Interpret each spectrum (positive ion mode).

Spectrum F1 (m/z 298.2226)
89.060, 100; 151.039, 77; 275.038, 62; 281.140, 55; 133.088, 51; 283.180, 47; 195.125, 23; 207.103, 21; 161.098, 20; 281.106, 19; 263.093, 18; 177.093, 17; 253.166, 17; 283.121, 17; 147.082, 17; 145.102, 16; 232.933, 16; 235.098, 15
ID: Ion formula C13H32NO6+; adduct and structure open. A better scan would help confirm this. Much of the strong signal is not assigned to this ion. Eluted at 1.8 min.

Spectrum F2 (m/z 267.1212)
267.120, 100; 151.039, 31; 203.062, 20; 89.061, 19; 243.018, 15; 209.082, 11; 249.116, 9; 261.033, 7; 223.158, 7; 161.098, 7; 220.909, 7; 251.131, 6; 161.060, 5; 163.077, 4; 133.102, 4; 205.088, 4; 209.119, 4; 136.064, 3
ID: Tentative composition C12H20NaO5+. Another ion of the same compound would help confirm this. Eluted at 1.8 min.

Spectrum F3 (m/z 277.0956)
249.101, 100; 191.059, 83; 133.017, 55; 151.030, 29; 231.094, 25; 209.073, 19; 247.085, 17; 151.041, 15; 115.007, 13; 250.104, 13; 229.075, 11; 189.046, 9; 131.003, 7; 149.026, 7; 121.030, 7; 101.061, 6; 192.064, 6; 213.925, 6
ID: Probably not a sample metabolite as such: calcium adduct ion, CaC11H20NO3Na+. Estimated probability 0.52. Eluted at 1.8 min.

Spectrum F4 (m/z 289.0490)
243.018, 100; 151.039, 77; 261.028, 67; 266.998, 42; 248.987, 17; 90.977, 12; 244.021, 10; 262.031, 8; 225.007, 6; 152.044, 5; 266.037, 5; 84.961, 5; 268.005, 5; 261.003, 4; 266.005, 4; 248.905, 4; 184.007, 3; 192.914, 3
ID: Tentative formulas, best first: C13H10ClN4O2+ (score 0.18, explains 48%); C10H13N2O6S+ (score 0.09, explains 44%). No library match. Eluted at 1.8 min.

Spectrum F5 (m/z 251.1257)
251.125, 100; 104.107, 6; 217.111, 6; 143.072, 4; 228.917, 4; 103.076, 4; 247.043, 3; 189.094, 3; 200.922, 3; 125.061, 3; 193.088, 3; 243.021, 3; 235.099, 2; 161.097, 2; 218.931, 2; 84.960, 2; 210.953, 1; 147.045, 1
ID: Tentative composition C12H20NaO4+. Another ion of the same compound would help confirm this. Eluted at 1.8 min.

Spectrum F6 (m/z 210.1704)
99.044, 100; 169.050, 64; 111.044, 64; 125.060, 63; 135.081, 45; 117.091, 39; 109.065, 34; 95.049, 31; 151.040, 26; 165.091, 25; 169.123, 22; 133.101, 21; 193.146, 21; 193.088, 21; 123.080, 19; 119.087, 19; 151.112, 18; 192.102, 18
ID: Tentative composition C9H24NO4+. Another ion of the same compound would help confirm this. Much of the strong signal is not assigned to this ion. Eluted at 1.8 min.

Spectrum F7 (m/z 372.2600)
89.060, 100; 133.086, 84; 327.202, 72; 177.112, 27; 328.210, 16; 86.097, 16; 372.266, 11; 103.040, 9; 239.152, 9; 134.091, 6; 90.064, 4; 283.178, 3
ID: C16H38NO8+; most likely C16H34O8 as [M+NH4]+. No structure assigned. Likely class: Organooxygen compounds. Estimated probability 0.87. Eluted at 1.8 min.
Peak assignments: 327.202 = C14H31O8+ (C2H7N lost); 177.112 = C8H17O4+; 133.086 = C6H13O3+; 103.040 = C4H7O3+; 89.060 = C4H9O2+
Chance of each structure for C16H34O8 [M+NH4]+: CCOCCOCCOCCOCCOCCOCCOCCO: 30%; CCC(O)COCCOCCOCCOCCOCCOCCO: 5%; other: 65%

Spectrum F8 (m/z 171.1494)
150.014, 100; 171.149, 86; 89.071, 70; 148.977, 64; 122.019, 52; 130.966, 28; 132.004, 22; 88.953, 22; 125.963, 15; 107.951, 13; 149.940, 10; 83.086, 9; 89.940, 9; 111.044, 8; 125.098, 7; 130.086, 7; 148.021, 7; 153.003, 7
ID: Tentative composition C9H19N2O+. The call may need more than this one scan. Much of the strong signal is not assigned to this ion. Eluted at 1.8 min.

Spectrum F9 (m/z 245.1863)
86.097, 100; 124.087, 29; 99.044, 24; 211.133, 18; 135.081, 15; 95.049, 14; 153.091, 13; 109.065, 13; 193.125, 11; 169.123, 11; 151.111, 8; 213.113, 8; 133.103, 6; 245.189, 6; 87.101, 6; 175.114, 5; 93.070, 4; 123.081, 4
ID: [M+H]+ of C12H24N2O3; a weak lead is Leucylleucine, CC(C)CC(N)C(=O)NC(CC(C)C)C(=O)O or something close to it. Likely class: Carboxylic acids and derivatives. Estimated probability 0.62. Eluted at 1.8 min.
Peak assignments: 169.123 = C10H17O2+ (C2H8N2O lost); 153.091 = C9H13O2+ (C3H12N2O lost); 151.111 = C10H15O+ (C2H10N2O2 lost); 135.081 = C9H11O+; 109.065 = C7H9O+; 99.044 = C5H7O2+; 95.049 = C6H7O+; 86.097 = C5H12N+
Chance of each structure for C12H24N2O3 [M+H]+: H-Leu-Ile-OH, CCC(C)C(NC(=O)C(N)CC(C)C)C(=O)O: 6%; Leucylleucine, CC(C)CC(N)C(=O)NC(CC(C)C)C(=O)O: 5%; other: 89%

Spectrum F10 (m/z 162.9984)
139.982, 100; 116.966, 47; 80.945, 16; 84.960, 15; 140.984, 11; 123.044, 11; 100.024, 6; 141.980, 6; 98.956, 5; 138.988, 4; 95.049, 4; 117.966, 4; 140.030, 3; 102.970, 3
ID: Reads as inorganic or metal-containing ion. Estimated probability 0.80. Eluted at 1.8 min.

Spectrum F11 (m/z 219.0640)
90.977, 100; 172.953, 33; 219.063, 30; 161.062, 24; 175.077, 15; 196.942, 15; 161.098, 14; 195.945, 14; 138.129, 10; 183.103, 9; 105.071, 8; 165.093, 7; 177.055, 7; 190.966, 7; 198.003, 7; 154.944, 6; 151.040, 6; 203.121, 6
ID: Ion formula C10H12NaO4+; adduct and structure open. Another ion of the same compound would help confirm this. Much of the strong signal is not assigned to this ion. Eluted at 1.8 min.

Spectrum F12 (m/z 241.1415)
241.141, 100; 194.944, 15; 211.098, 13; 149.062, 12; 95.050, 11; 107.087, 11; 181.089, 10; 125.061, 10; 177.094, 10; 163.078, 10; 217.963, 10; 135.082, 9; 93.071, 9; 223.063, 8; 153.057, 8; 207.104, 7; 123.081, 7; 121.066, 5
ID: Tentative composition C13H21O4+. Another ion of the same compound would help confirm this. Eluted at 1.9 min.

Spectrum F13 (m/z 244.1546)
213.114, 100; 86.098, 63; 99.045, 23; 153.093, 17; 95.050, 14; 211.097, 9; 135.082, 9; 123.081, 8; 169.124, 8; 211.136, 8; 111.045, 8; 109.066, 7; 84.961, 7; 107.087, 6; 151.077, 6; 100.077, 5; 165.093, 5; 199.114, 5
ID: Tentative composition C12H22NO4+. Estimated probability 0.57. Eluted at 1.9 min.
Peak assignments: 213.114 = C11H17O4+ (CH5N lost); 123.081 = C8H11O+; 111.045 = C6H7O2+; 109.066 = C7H9O+; 107.087 = C8H11+; 100.077 = C5H10NO+; 99.045 = C5H7O2+; 95.050 = C6H7O+; 86.098 = C5H12N+

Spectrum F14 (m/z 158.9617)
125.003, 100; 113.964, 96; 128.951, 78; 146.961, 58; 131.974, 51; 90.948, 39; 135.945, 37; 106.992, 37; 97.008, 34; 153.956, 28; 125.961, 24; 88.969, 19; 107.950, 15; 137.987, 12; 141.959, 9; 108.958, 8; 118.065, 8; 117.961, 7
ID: Reads as inorganic or metal-containing ion. Estimated probability 0.80. Eluted at 1.9 min.

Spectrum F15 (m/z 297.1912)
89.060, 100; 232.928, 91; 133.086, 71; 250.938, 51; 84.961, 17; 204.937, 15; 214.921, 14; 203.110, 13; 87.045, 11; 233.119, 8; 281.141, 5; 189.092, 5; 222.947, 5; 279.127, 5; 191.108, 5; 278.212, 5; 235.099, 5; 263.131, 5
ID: C13H29O7+; most likely C13H28O7 as [M+H]+. No structure assigned. Eluted at 1.9 min.

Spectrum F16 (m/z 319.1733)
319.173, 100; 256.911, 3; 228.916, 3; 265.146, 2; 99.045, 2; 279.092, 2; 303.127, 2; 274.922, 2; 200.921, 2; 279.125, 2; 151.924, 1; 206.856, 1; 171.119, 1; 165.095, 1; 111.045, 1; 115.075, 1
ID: Ion formula C13H28NaO7+; adduct and structure open. Another ion of the same compound would help confirm this. Eluted at 1.9 min.

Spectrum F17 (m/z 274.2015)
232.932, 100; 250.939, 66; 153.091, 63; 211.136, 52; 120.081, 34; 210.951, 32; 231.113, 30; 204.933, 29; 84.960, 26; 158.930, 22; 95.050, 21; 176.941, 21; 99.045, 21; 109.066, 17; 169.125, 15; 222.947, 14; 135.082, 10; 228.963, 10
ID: Reads as inorganic or metal-containing ion. A better scan would help confirm this. Estimated probability 0.78. Eluted at 1.9 min.

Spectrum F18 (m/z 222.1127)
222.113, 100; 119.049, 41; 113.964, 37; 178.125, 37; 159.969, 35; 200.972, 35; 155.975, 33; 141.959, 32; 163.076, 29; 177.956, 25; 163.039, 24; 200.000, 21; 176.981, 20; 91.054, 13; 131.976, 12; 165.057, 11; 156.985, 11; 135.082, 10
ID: Ion formula C12H16NO3+; adduct and structure open. A better scan would help confirm this. Eluted at 1.9 min.

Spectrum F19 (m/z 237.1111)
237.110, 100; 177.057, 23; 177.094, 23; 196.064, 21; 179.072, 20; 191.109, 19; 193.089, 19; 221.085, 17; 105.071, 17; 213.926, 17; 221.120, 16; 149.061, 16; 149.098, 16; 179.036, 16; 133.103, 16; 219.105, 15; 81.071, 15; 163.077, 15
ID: Tentative composition C13H17O4+. The call may need more than this one scan. Much of the strong signal is not assigned to this ion. Eluted at 1.9 min.

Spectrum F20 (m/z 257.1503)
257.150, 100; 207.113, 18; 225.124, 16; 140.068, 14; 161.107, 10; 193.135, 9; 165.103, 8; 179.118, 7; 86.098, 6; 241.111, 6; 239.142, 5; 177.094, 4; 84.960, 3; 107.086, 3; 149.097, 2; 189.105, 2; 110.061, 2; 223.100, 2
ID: Losses from the precursor: CH4O to 225.124, CH2O2 + H2O to 193.135. Low-mass fragments fit 110.061 C6H8NO+, 107.086 C8H11+, 86.098 C5H12N+. Formula: undetermined. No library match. Eluted at 1.9 min.

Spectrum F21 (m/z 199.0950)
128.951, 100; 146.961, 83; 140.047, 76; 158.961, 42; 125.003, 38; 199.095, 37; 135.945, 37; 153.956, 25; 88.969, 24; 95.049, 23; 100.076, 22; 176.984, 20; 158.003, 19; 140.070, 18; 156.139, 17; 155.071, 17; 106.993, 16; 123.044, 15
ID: Tentative composition C10H15O4+. The call may need more than this one scan. Much of the strong signal is not assigned to this ion. Eluted at 1.9 min.

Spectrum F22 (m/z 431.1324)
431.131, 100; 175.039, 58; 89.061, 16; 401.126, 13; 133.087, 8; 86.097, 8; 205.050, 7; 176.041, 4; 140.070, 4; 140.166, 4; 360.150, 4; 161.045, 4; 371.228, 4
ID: Low-mass fragments fit 89.061 C4H9O2+, 86.097 C5H12N+. Formula: undetermined. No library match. Eluted at 1.9 min.

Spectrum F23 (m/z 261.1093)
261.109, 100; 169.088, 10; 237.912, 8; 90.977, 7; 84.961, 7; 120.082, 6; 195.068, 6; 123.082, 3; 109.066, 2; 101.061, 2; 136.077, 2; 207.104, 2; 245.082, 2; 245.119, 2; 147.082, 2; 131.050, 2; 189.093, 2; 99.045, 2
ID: Low-mass fragments fit 123.082 C8H11O+, 109.066 C7H9O+, 101.061 C5H9O2+. Formula: undetermined. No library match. Eluted at 1.9 min.

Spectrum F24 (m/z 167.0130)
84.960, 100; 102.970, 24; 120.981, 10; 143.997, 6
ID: Reads as inorganic or metal-containing ion. Estimated probability 0.80. Eluted at 1.9 min.

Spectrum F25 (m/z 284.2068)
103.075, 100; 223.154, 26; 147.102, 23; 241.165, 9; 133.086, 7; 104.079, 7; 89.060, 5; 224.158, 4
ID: Tentatively 2,5,8,11,14,17-Hexaoxaoctadecane, COCCOCCOCCOCCOCCOC (C12H26O6, [M+NH4]+). Estimated probability 0.54. Eluted at 1.9 min.
Peak assignments: 223.154 = C10H23O5+ (C2H7NO lost); 147.102 = C7H15O3+; 133.086 = C6H13O3+; 103.075 = C5H11O2+; 89.060 = C4H9O2+
Chance of each structure for C12H26O6 [M+NH4]+: 2,5,8,11,14,17-Hexaoxaoctadecane, COCCOCCOCCOCCOCCOC: 54%; other: 46%

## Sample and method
Source: Zea mays
MS platform: Q-Exactive
Preparation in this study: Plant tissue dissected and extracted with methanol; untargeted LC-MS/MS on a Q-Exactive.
Treatment: untreated control
Material: corn plant tissue
Extract: methanol
Project: Corn-Bacillus Interaction V
Accession: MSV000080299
